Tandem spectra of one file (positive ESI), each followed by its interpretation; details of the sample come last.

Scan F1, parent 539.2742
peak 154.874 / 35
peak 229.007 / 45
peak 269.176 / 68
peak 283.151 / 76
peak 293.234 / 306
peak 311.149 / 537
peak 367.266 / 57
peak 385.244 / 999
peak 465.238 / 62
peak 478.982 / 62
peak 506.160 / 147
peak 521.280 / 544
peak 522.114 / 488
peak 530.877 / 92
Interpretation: Tentative composition C28H44O8P+. Another ion of the same compound would help confirm this. Some main peaks are unassigned, so the spectrum may be mixed. It comes off at 10.1 min.

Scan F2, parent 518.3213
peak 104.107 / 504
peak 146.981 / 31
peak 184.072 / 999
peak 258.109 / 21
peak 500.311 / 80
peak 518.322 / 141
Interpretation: Likely formula C26H48NO7P ([M+H]+, ion C26H49NO7P+). It comes off at 11.4 min.
Peak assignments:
- 518.322 = precursor
- 500.311 = C26H47NO6P+ (H2O lost)
- 184.072 = C5H15NO4P+
- 104.107 = C5H14NO+

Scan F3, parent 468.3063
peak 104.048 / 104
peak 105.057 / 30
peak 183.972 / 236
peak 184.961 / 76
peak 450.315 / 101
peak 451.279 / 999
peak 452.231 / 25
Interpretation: Tentative composition C22H47NO7P+. A better scan would help confirm this. It comes off at 11.3 min.
Peak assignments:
- 451.279 = C22H44O7P+ (NH3 lost)

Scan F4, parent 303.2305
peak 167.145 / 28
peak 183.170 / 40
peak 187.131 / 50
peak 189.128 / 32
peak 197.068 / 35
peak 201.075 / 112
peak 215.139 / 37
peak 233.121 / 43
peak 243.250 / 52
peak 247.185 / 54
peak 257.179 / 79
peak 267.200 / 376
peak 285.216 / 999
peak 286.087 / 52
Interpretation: Tentative composition C20H31O2+. It comes off at 9.8 min.

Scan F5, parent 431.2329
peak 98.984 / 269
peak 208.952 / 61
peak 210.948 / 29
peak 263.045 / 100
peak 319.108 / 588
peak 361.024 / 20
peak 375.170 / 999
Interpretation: Losses from the precursor: C4H8 to 375.170. Tentative formulas, best first: C25H36O4P+, score 0.26. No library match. It comes off at 10.6 min.

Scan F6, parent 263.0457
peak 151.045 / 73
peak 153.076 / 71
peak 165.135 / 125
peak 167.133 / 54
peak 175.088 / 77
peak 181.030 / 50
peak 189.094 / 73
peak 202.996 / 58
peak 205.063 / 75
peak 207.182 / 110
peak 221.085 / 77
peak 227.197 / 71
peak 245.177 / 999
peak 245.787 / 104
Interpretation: Tentative composition C13H12O4P+. A better scan would help confirm this. Some main peaks are unassigned, so the spectrum may be mixed. It comes off at 10.7 min.

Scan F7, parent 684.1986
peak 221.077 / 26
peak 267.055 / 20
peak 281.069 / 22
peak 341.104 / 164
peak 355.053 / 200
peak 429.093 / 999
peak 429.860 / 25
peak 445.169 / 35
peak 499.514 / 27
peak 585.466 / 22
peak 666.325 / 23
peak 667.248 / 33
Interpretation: Likely siloxane background ion. A better scan would help confirm this. It comes off at 10.1 min.

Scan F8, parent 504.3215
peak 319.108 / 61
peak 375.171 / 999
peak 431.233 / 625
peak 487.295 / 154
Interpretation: Tentative composition C29H47NO4P+. It comes off at 9.5 min.
Peak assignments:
- 487.295 = C29H44O4P+ (NH3 lost)
- 431.233 = C25H36O4P+ (C4H11N lost)
- 375.171 = C21H28O4P+ (C8H19N lost)
- 319.108 = C17H20O4P+ (C12H27N lost)
Possible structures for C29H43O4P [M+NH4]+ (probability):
- CC(C)(C)c1cc2c(c(C(C)(C)C)c1)OP(=O)(O)Oc1c(cc(C(C)(C)C)cc1C(C)(C)C)C2 39%
- other 61%

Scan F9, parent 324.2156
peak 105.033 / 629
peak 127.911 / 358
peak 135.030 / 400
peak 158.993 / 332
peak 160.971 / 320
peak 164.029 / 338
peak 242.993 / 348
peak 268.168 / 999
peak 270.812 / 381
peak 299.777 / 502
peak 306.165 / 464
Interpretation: Likely formula C18H29NO4 ([M+H]+, ion C18H30NO4+). It comes off at 11.2 min.

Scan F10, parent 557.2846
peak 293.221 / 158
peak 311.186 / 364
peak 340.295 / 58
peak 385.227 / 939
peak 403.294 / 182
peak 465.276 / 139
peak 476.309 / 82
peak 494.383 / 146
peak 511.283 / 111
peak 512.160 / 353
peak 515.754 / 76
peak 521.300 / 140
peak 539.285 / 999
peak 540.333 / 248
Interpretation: Tentative composition C28H46O9P+. A better scan would help confirm this. Some main peaks are unassigned, so the spectrum may be mixed. It comes off at 10.1 min.

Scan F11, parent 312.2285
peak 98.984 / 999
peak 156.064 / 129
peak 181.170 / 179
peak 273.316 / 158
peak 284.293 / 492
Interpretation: Tentative composition C14H35NO4P+. A better scan would help confirm this. It comes off at 10.8 min.
Peak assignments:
- 98.984 = H4O4P+

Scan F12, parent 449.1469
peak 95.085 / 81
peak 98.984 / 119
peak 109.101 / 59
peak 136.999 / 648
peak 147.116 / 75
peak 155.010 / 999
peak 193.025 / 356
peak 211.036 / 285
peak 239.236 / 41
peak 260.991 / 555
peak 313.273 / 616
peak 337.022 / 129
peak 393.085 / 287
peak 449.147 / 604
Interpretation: Losses from the precursor: C4H8 to 393.085. Low-mass fragments fit 147.116 C11H15+, 109.101 C8H13+, 95.085 C7H11+. No confident formula. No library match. It comes off at 10.6 min.

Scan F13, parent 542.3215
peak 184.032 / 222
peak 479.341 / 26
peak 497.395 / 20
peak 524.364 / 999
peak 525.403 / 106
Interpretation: Ion formula C28H49NO7P+; adduct and structure open. A better scan would help confirm this. Some main peaks are unassigned, so the spectrum may be mixed. It comes off at 10.8 min.

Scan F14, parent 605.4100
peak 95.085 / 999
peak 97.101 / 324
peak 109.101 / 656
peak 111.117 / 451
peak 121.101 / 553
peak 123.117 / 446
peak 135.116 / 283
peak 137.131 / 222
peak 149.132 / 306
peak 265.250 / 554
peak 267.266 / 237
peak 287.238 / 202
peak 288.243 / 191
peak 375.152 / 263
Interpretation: Low-mass fragments fit 149.132 C11H17+, 137.131 C10H17+, 135.116 C10H15+, 123.117 C9H15+, 121.101 C9H13+, 111.117 C8H15+, 109.101 C8H13+, 97.101 C7H13+, 95.085 C7H11+. No confident formula. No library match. It comes off at 9.7 min.

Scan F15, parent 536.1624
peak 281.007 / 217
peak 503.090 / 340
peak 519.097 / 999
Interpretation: Likely siloxane background ion. A better scan would help confirm this. It comes off at 11.0 min.

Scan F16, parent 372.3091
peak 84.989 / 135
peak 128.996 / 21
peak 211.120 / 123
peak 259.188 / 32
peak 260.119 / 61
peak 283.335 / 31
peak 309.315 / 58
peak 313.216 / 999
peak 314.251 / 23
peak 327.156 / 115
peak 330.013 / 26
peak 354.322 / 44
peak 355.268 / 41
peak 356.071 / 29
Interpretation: Tentative composition C21H42NO4+. Some main peaks are unassigned, so the spectrum may be mixed. It comes off at 11.4 min.

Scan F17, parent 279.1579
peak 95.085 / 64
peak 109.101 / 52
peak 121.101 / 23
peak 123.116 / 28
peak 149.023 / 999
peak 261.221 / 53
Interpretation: Likely formula C16H22O4 ([M+H]+, ion C16H23O4+). Class: Benzene and substituted derivatives. It comes off at 11.2 min.
Peak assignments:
- 149.023 = C8H5O3+ (C8H18O lost)
- 109.101 = C8H13+ (C8H10O4 lost)
- 95.085 = C7H11+ (C9H12O4 lost)
Possible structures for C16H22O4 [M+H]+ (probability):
- Dibutyl phthalate, CCCCOC(=O)c1ccccc1C(=O)OCCCC 30%
- Diisobutyl phthalate, CC(C)COC(=O)c1ccccc1C(=O)OCC(C)C 7%
- MEHP, CCCCC(CC)COC(=O)c1ccccc1C(=O)O 5%
- other 58%

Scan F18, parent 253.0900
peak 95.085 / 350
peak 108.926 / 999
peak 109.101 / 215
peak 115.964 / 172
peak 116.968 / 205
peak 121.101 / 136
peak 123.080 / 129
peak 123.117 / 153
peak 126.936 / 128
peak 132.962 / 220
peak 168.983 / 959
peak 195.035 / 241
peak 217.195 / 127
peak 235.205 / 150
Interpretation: Low-mass fragments fit 123.117 C9H15+, 123.080 C8H11O+, 121.101 C9H13+, 109.101 C8H13+, 95.085 C7H11+. No confident formula. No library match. It comes off at 11.0 min.

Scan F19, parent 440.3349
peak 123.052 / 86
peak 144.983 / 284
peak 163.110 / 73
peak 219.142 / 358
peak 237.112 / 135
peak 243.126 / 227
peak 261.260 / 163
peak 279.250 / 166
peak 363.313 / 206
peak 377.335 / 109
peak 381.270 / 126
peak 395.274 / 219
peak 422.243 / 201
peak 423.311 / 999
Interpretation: Tentative composition C25H46NO5+. It comes off at 10.0 min.

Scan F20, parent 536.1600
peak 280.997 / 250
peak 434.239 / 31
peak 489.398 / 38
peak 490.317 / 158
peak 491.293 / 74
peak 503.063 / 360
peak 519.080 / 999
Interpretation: Likely siloxane background ion. A better scan would help confirm this. It comes off at 9.6 min.

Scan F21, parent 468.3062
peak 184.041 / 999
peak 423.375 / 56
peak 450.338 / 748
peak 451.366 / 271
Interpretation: Tentative composition C22H47NO7P+. A better scan would help confirm this. Some main peaks are unassigned, so the spectrum may be mixed. It comes off at 10.3 min.

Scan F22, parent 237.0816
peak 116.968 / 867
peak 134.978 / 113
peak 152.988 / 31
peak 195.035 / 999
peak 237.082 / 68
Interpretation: Likely calcium adduct ion: CaC8H21O3S+. It comes off at 10.5 min.

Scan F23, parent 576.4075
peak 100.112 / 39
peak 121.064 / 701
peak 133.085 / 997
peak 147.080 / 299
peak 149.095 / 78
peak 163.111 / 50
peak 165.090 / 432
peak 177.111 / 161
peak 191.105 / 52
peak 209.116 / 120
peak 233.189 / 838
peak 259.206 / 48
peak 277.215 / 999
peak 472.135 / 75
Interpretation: Tentatively Anapoe-X-114, CC(C)(C)CC(C)(C)c1ccc(OCCOCCOCCOCCOCCOCCOCCOCCO)cc1 or a related isomer (C30H54O9, [M+NH4]+). It comes off at 11.3 min.
Peak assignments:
- 277.215 = C18H29O2+
- 259.206 = C18H27O+
- 233.189 = C16H25O+
- 209.116 = C12H17O3+
- 191.105 = C12H15O2+
- 177.111 = C8H17O4+
- 165.090 = C10H13O2+
- 163.111 = C11H15O+
- 149.095 = C10H13O+
- 147.080 = C10H11O+
- 133.085 = C6H13O3+
- 121.064 = C8H9O+
Possible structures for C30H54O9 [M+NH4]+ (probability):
- Anapoe-X-114, CC(C)(C)CC(C)(C)c1ccc(OCCOCCOCCOCCOCCOCCOCCOCCO)cc1 47%
- other 53%

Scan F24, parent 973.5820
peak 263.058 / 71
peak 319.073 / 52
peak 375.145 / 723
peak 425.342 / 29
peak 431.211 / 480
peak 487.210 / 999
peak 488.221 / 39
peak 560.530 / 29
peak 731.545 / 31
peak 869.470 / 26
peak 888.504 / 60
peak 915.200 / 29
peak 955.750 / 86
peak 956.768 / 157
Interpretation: Tentative composition C58H87O8P2+. Another ion of the same compound would help confirm this. It comes off at 9.9 min.

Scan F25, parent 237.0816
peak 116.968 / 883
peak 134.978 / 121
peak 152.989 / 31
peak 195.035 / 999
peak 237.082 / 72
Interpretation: Likely calcium adduct ion: CaC8H21O3S+. It comes off at 9.4 min.

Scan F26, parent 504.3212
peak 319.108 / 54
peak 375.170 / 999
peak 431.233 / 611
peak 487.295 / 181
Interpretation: Tentative composition C29H47NO4P+. It comes off at 10.5 min.
Peak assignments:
- 487.295 = C29H44O4P+ (NH3 lost)
- 431.233 = C25H36O4P+ (C4H11N lost)
- 375.170 = C21H28O4P+ (C8H19N lost)
- 319.108 = C17H20O4P+ (C12H27N lost)
Possible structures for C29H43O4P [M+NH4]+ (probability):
- CC(C)(C)c1cc2c(c(C(C)(C)C)c1)OP(=O)(O)Oc1c(cc(C(C)(C)C)cc1C(C)(C)C)C2 39%
- other 61%

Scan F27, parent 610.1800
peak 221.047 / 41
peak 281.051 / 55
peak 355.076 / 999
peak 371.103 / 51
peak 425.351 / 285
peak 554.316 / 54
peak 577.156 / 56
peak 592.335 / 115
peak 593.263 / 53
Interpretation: Likely siloxane background ion. A better scan would help confirm this. It comes off at 9.5 min.

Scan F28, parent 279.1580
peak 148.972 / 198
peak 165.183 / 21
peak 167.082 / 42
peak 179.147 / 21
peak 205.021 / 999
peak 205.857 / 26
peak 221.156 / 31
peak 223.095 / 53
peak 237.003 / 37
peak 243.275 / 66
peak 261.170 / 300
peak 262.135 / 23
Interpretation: Ion formula C16H23O4+; adduct and structure open. A better scan would help confirm this. Some main peaks are unassigned, so the spectrum may be mixed. It comes off at 10.2 min.

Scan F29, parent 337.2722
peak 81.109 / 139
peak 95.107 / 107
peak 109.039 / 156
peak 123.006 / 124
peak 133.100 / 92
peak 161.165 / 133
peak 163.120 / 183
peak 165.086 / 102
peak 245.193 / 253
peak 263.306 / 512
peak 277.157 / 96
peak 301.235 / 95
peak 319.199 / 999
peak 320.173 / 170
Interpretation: Tentative composition C21H37O3+. Some main peaks are unassigned, so the spectrum may be mixed. It comes off at 10.1 min.

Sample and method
Organism or sample type: Mus musculus
Instrument: LTQ Orbitrap Velos
Sample metadata: method: lipidomics LC-MS/MS positive mode, LTQ Orbitrap Velos; time: 4 days; material: lung
Study: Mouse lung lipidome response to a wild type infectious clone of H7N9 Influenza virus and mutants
